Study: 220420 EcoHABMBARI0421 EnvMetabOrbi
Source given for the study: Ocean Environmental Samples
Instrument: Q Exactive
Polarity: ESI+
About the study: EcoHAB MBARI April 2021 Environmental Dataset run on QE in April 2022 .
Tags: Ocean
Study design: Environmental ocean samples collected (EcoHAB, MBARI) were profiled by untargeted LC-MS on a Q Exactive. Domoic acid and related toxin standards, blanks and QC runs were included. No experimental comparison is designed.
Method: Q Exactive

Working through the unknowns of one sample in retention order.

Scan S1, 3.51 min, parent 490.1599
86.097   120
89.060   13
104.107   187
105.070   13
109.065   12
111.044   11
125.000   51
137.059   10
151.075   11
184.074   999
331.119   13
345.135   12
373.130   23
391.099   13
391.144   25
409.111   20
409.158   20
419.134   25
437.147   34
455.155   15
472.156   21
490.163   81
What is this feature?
By mass alone: 104.107 C5H14NO+, 86.097 C5H12N+. Often a marker: 104.107 (choline); isomers are possible.

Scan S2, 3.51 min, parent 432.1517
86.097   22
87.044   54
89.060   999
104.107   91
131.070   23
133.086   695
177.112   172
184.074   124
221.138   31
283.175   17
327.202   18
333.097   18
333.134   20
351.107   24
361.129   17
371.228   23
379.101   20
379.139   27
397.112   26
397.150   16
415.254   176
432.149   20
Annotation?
Best ion formula, uncertain: C18H26NO11+. This scan alone may not settle the call. (p = 0.73).
Peak assignments: m/z 432.149 precursor; m/z 184.074 C9H12O4+•; m/z 177.112 C8H17O4+; m/z 133.086 C6H13O3+; m/z 89.060 C4H9O2+; m/z 87.044 C4H7O2+

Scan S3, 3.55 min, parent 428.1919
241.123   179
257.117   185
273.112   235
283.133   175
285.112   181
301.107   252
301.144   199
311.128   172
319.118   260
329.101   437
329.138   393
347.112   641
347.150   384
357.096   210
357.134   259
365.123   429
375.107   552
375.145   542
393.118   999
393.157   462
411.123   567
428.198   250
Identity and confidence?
C20H30NO9+; most likely C20H26O9 as [M+NH4]+. No structure assigned. (p = 0.96).
Peak assignments: m/z 375.145 C20H23O7+ (loss of 2 H2O + NH3); m/z 365.123 C18H21O8+ (loss of C2H9NO); m/z 357.134 C20H21O6+ (loss of H9NO3); m/z 347.150 C19H23O6+ (loss of CH7NO3); m/z 347.112 C18H19O7+ (loss of C2H11NO2); m/z 329.138 C19H21O5+ (loss of CH9NO4); m/z 329.101 C18H17O6+ (loss of C2H13NO3); m/z 319.118 C17H19O6+ (loss of C3H11NO3); m/z 311.128 C19H19O4+ (loss of CH11NO5); m/z 301.144 C18H21O4+ (loss of C2H9NO5); m/z 301.107 C17H17O5+ (loss of C3H13NO4); m/z 285.112 C17H17O4+ (loss of C3H13NO5); m/z 283.133 C18H19O3+ (loss of C2H11NO6)

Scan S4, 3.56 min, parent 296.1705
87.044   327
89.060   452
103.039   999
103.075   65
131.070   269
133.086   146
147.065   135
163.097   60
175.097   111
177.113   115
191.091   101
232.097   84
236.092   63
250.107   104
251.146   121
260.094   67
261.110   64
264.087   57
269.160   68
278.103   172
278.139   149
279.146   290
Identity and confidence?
[M+NH4]+ of C12H22O7; best candidate, uncertain: 1,4,7,10,13,16-hexaoxacyclooctadecan-2-one, O=C1COCCOCCOCCOCCOCCO1. (p = 0.63).
Peak assignments: m/z 269.160 C11H25O7+ (loss of HCN); m/z 191.091 C8H15O5+ (loss of C4H11NO2); m/z 177.113 C8H17O4+ (loss of C4H9NO3); m/z 175.097 C8H15O4+ (loss of C4H11NO3); m/z 163.097 C7H15O4+ (loss of C5H11NO3); m/z 147.065 C6H11O4+ (loss of C6H15NO3); m/z 133.086 C6H13O3+ (loss of C6H13NO4); m/z 131.070 C6H11O3+ (loss of C6H15NO4); m/z 103.075 C5H11O2+ (loss of C7H15NO5); m/z 103.039 C4H7O3+ (loss of C8H19NO4); m/z 89.060 C4H9O2+; m/z 87.044 C4H7O2+
Chance of each structure for C12H22O7 [M+NH4]+: 1,4,7,10,13,16-hexaoxacyclooctadecan-2-one, O=C1COCCOCCOCCOCCOCCO1 63%; not listed 37%

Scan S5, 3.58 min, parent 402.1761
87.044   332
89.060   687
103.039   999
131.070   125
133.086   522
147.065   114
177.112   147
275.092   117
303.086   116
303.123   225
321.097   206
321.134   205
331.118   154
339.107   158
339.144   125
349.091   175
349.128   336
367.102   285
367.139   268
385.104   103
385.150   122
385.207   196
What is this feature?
Best ion formula, uncertain: C18H28NO9+. (p = 0.60).
Peak assignments: m/z 385.150 C18H25O9+ (loss of NH3); m/z 367.139 C18H23O8+ (loss of H2O + NH3); m/z 349.128 C18H21O7+ (loss of 2 H2O + NH3); m/z 339.144 C17H23O7+ (loss of CH5NO2); m/z 339.107 C16H19O8+ (loss of C2H9NO); m/z 331.118 C18H19O6+ (loss of H9NO3); m/z 321.134 C17H21O6+ (loss of CH7NO3); m/z 321.097 C16H17O7+ (loss of C2H11NO2); m/z 303.123 C17H19O5+ (loss of CH9NO4); m/z 303.086 C16H15O6+ (loss of C2H13NO3); m/z 275.092 C15H15O5+ (loss of C3H13NO4); m/z 177.112 C8H17O4+; m/z 147.065 C6H11O4+; m/z 133.086 C6H13O3+; m/z 131.070 C6H11O3+; m/z 103.039 C4H7O3+; m/z 89.060 C4H9O2+; m/z 87.044 C4H7O2+

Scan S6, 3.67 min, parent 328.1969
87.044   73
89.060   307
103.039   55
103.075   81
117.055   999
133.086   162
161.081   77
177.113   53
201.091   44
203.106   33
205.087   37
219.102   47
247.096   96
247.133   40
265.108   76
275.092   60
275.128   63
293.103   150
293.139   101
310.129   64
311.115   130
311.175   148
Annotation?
[M+NH4]+ of C13H26O8; a weak lead is COC(=O)COCCOCCOCCOCCOCCO or something close to it. (p = 0.52).
Peak assignments: m/z 177.113 C8H17O4+ (loss of C5H13NO4); m/z 161.081 C7H13O4+ (loss of C6H17NO4); m/z 133.086 C6H13O3+ (loss of C7H17NO5); m/z 117.055 C5H9O3+; m/z 103.075 C5H11O2+; m/z 103.039 C4H7O3+; m/z 89.060 C4H9O2+; m/z 87.044 C4H7O2+
Chance of each structure for C13H26O8 [M+NH4]+: COC(=O)COCCOCCOCCOCCOCCO 24%; not listed 76%

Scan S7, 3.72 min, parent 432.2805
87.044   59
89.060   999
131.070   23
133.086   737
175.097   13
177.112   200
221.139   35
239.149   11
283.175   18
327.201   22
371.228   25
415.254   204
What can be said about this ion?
Likely Nonaethylene glycol, OCCOCCOCCOCCOCCOCCOCCOCCOCCO (C18H38O10, [M+NH4]+). (p = 0.88).
Peak assignments: m/z 415.254 C18H39O10+ (loss of NH3); m/z 177.112 C8H17O4+ (piece *CCOCCOCCOCCO); m/z 133.086 C6H13O3+ (piece *CCOCCOCCO); m/z 89.060 C4H9O2+ (piece *CCOCCO); m/z 87.044 C4H7O2+
Chance of each structure for C18H38O10 [M+NH4]+: Nonaethylene glycol, OCCOCCOCCOCCOCCOCCOCCOCCOCCO 88%; not listed 12%

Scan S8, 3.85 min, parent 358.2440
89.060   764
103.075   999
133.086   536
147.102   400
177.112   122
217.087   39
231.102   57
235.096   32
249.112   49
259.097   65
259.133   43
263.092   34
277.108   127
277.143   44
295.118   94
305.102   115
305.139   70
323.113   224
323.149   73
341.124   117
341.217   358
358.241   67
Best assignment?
[M+NH4]+ of C15H32O8; a weak lead is COCCOCCOCCOCCOCCOCCOCCO or something close to it. (p = 0.51).
Peak assignments: m/z 358.241 precursor; m/z 341.217 C15H33O8+ (loss of NH3); m/z 177.112 C8H17O4+ (loss of C7H19NO4); m/z 147.102 C7H15O3+; m/z 133.086 C6H13O3+; m/z 103.075 C5H11O2+; m/z 89.060 C4H9O2+
Chance of each structure for C15H32O8 [M+NH4]+: COCCOCCOCCOCCOCCOCCOCCO 40%; not listed 60%

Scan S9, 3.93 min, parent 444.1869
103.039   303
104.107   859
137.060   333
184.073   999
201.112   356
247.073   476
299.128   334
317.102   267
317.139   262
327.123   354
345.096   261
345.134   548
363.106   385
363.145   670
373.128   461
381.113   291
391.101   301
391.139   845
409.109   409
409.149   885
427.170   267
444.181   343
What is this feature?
Precursor loses H2O + NH3 to 409.149. Ranked ion formulas (unconfirmed): C20H30NO10+, score 0.56. Assuming C20H30NO10+: fragments: 409.149 C20H25O9+, 391.139 C20H23O8+, 373.128 C20H21O7+, 363.145 C19H23O7+, 345.134 C19H21O6+, 327.123 C19H19O5+, 317.139 C18H21O5+, 317.102 C17H17O6+, 299.128 C18H19O4+, 201.112 C10H17O4+, 137.060 C8H9O2+, 103.039 C4H7O3+.

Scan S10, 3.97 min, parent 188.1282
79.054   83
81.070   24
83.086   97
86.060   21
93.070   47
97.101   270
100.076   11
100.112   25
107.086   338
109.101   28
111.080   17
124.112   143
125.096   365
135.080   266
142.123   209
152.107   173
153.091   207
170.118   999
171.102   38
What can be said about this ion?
[M+H]+ of C9H17NO3; best candidate, uncertain: 9-amino-9-oxononanoic acid, NC(=O)CCCCCCCC(=O)O. Likely class: Fatty Acyls. (p = 0.53).
Peak assignments: m/z 170.118 C9H16NO2+ (loss of H2O); m/z 153.091 C9H13O2+ (loss of H2O + NH3); m/z 152.107 C9H14NO+ (loss of 2 H2O); m/z 142.123 C8H16NO+ (loss of CH2O2); m/z 135.080 C9H11O+ (loss of 2 H2O + NH3); m/z 125.096 C8H13O+ (loss of CH5NO2); m/z 124.112 C8H14N+ (loss of CH2O2 + H2O); m/z 107.086 C8H11+ (loss of CH7NO3); m/z 97.101 C7H13+ (loss of C2H5NO3); m/z 93.070 C7H9+ (loss of C2H9NO3); m/z 83.086 C6H11+ (loss of C3H7NO3); m/z 79.054 C6H7+ (loss of C3H11NO3)
Chance of each structure for C9H17NO3 [M+H]+: 9-amino-9-oxononanoic acid, NC(=O)CCCCCCCC(=O)O 53%; 8-amino-7-oxononanoic acid, CC(N)C(=O)CCCCCC(=O)O 7%; 8-amino-2-methyl-8-oxooctanoic acid, CC(CCCCCC(N)=O)C(=O)O 5%; not listed 35%

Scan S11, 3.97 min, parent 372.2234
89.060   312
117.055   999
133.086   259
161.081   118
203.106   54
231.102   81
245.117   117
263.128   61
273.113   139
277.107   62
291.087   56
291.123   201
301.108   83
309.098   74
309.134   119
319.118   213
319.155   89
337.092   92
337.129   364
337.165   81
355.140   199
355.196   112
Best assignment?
[M+NH4]+ of C15H30O9; a weak lead is COC(=O)COCCOCCOCCOCCOCCOCCO or something close to it. (p = 0.51).
Peak assignments: m/z 355.196 C15H31O9+ (loss of NH3); m/z 203.106 C13H15O2+ (loss of C2H19NO7); m/z 161.081 C7H13O4+; m/z 133.086 C6H13O3+; m/z 117.055 C5H9O3+; m/z 89.060 C4H9O2+
Chance of each structure for C15H30O9 [M+NH4]+: COC(=O)COCCOCCOCCOCCOCCOCCO 17%; O=C(O)CCOCCOCCOCCOCCOCCOCCO 4%; not listed 79%

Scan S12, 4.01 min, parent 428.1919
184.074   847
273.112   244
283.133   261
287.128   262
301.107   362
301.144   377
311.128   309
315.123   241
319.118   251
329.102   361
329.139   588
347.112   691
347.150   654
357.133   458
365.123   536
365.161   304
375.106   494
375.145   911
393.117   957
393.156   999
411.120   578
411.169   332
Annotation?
Precursor loses H2O + NH3 to 393.156.

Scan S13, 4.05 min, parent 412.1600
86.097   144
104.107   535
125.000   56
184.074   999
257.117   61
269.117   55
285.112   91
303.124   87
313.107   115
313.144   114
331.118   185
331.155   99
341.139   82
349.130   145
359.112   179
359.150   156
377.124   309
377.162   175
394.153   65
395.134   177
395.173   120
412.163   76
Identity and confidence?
Precursor loses NH3 to 395.134, H2O + NH3 to 377.124. Ranked ion formulas (unconfirmed): C19H26NO9+, score 0.53. Assuming C19H26NO9+: fragment formulas: 395.134 C19H23O9+, 377.124 C19H21O8+, 359.112 C19H19O7+, 349.130 C18H21O7+, 331.118 C18H19O6+, 313.107 C18H17O5+, 303.124 C17H19O5+, 285.112 C17H17O4+, 269.117 C17H17O3+, 257.117 C16H17O3+, 104.107 C5H14NO+, 86.097 C5H12N+.

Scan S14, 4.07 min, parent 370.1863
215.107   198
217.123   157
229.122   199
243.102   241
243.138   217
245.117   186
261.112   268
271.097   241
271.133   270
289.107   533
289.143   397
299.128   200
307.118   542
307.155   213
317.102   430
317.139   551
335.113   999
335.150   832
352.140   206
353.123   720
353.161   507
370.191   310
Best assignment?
C18H28NO7+; most likely C18H24O7 as [M+NH4]+. No structure assigned. (p = 0.98).
Peak assignments: m/z 370.191 precursor; m/z 353.161 C18H25O7+ (loss of NH3); m/z 335.150 C18H23O6+ (loss of H2O + NH3); m/z 317.139 C18H21O5+ (loss of 2 H2O + NH3); m/z 307.155 C17H23O5+ (loss of CH5NO2); m/z 307.118 C16H19O6+ (loss of C2H9NO); m/z 299.128 C18H19O4+ (loss of H9NO3); m/z 289.143 C17H21O4+ (loss of CH7NO3); m/z 289.107 C16H17O5+ (loss of C2H11NO2); m/z 271.133 C17H19O3+ (loss of CH9NO4); m/z 271.097 C16H15O4+ (loss of C2H13NO3); m/z 261.112 C15H17O4+ (loss of C3H11NO3); m/z 245.117 C15H17O3+ (loss of C3H11NO4); m/z 243.138 C16H19O2+ (loss of C2H9NO5); m/z 243.102 C15H15O3+ (loss of C3H13NO4); m/z 229.122 C15H17O2+ (loss of C3H11NO5); m/z 217.123 C14H17O2+ (loss of C4H11NO5)

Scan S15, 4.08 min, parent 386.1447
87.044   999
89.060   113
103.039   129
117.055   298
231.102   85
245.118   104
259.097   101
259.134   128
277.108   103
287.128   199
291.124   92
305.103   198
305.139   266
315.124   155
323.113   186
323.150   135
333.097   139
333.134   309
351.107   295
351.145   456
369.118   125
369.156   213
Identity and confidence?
C17H24NO9+; most likely C17H20O9 as [M+NH4]+. No structure assigned. (p = 0.89).
Peak assignments: m/z 369.118 C17H21O9+ (loss of NH3); m/z 351.107 C17H19O8+ (loss of H2O + NH3); m/z 333.097 C17H17O7+ (loss of 2 H2O + NH3); m/z 323.113 C16H19O7+ (loss of CH5NO2); m/z 305.103 C16H17O6+ (loss of CH7NO3); m/z 291.124 C16H19O5+ (loss of CH5NO4); m/z 277.108 C15H17O5+ (loss of C2H7NO4); m/z 259.134 C16H19O3+ (loss of CH5NO6); m/z 259.097 C15H15O4+ (loss of C2H9NO5); m/z 245.118 C15H17O3+ (loss of C2H7NO6); m/z 231.102 C14H15O3+ (loss of C3H9NO6); m/z 117.055 C5H9O3+; m/z 103.039 C4H7O3+; m/z 89.060 C4H9O2+; m/z 87.044 C4H7O2+

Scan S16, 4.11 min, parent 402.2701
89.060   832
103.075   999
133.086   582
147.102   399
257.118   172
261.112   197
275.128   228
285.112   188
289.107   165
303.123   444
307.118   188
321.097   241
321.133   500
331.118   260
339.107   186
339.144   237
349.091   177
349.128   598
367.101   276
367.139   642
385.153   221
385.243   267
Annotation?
[M+NH4]+ of C17H36O9; a weak lead is COCCOCCOCCOCCOCCOCCOCCOCCO or something close to it. Some main peaks are unassigned, so the spectrum may be mixed.

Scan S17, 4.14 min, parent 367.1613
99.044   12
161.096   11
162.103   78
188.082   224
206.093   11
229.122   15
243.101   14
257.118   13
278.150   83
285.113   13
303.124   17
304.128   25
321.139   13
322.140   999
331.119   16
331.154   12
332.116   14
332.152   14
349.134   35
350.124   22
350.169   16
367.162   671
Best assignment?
Best ion formula, uncertain: C16H23N4O6+. (p = 0.76).
Peak assignments: m/z 367.162 precursor; m/z 322.140 C15H20N3O5+ (loss of CH3NO); m/z 278.150 C14H20N3O3+ (loss of C2H3NO3); m/z 188.082 C10H10N3O+ (loss of C6H13NO5); m/z 162.103 C9H12N3+

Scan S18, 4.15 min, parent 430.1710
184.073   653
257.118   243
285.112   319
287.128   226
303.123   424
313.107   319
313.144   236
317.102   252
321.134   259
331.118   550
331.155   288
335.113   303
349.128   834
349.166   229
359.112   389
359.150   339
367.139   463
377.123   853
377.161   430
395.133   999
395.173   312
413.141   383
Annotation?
Precursor loses H2O + NH3 to 395.133. Ranked ion formulas (unconfirmed): C19H28NO10+, score 0.82. Assuming C19H28NO10+: main product ions: 395.133 C19H23O9+, 377.123 C19H21O8+, 367.139 C18H23O8+, 359.112 C19H19O7+, 349.128 C18H21O7+, 335.113 C17H19O7+, 331.118 C18H19O6+, 321.134 C17H21O6+, 317.102 C17H17O6+, 313.107 C18H17O5+, 303.123 C17H19O5+, 287.128 C17H19O4+, 285.112 C17H17O4+, 257.118 C16H17O3+.

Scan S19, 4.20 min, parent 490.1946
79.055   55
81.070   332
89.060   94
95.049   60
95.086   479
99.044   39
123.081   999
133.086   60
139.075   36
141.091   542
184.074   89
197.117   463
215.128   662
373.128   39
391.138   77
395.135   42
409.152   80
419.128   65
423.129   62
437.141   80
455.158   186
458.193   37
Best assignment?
Precursor loses H2O + NH3 to 455.158. By mass alone: 141.091 C8H13O2+, 133.086 C6H13O3+, 123.081 C8H11O+, 95.086 C7H11+, 95.049 C6H7O+, 89.060 C4H9O2+, 81.070 C6H9+, 79.055 C6H7+.

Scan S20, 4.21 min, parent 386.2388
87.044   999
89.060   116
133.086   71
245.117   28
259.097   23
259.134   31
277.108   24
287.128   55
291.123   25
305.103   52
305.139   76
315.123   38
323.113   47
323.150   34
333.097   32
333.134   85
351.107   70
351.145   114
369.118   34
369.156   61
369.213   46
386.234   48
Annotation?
C16H36NO9+; most likely C16H32O9 as [M+NH4]+. No structure assigned. (p = 0.88).
Peak assignments: m/z 369.213 C16H33O9+ (loss of NH3); m/z 133.086 C6H13O3+; m/z 89.060 C4H9O2+; m/z 87.044 C4H7O2+

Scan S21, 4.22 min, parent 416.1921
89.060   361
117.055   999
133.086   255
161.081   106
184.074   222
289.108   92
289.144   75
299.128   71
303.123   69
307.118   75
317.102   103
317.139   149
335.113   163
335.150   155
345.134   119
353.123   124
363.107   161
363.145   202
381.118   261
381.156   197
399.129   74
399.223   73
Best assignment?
C19H30NO9+; most likely C19H26O9 as [M+NH4]+. No structure assigned. This scan alone may not settle the call. (p = 0.92).
Peak assignments: m/z 363.145 C19H23O7+ (loss of 2 H2O + NH3); m/z 353.123 C17H21O8+ (loss of C2H9NO); m/z 345.134 C19H21O6+ (loss of H9NO3); m/z 335.150 C18H23O6+ (loss of CH7NO3); m/z 335.113 C17H19O7+ (loss of C2H11NO2); m/z 317.139 C18H21O5+ (loss of CH9NO4); m/z 317.102 C17H17O6+ (loss of C2H13NO3); m/z 307.118 C16H19O6+ (loss of C3H11NO3); m/z 303.123 C17H19O5+ (loss of C2H11NO4); m/z 299.128 C18H19O4+ (loss of CH11NO5); m/z 289.144 C17H21O4+ (loss of C2H9NO5); m/z 289.108 C16H17O5+ (loss of C3H13NO4); m/z 184.074 C9H12O4+•; m/z 161.081 C7H13O4+; m/z 133.086 C6H13O3+; m/z 117.055 C5H9O3+; m/z 89.060 C4H9O2+

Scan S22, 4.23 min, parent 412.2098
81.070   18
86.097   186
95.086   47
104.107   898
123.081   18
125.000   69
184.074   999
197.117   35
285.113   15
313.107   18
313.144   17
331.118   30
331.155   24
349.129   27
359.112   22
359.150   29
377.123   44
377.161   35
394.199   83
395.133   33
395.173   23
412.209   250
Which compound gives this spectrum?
A weak lead: LPC 9:1;O, C17H34NO8P, [M+H]+. (p = 0.84).
Peak assignments: m/z 412.209 precursor; m/z 394.199 C17H33NO7P+ (loss of H2O); m/z 184.074 C5H15NO4P+; m/z 125.000 C2H6O4P+; m/z 104.107 C5H14NO+; m/z 95.086 C7H11+; m/z 86.097 C5H12N+
